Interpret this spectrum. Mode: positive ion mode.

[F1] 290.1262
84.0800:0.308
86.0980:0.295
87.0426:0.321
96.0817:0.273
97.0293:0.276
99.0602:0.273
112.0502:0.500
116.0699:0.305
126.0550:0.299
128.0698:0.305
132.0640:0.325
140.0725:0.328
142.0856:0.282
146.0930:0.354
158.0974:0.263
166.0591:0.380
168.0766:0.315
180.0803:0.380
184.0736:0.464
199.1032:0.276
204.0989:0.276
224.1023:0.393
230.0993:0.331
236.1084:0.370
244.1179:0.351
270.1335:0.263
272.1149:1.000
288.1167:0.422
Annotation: Precursor loses H2O to 272.1149. By mass alone: 168.0766 C7H10N3O2+, 158.0974 C11H12N+, 146.0930 C5H12N3O2+, 112.0502 C4H6N3O+, 97.0293 C5H5O2+, 96.0817 C6H10N+. It comes off at 0.7 min.

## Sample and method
Sample origin: Kyphosus
MS platform: maXis
Method: polar C18, ESI positive, DDA, maXis HD
Gut section: hindgut 2
Extract: 50% MeOH/H2O
Material: gut digesta
Study: Fishgut Samples from Kona June 2019
Keywords: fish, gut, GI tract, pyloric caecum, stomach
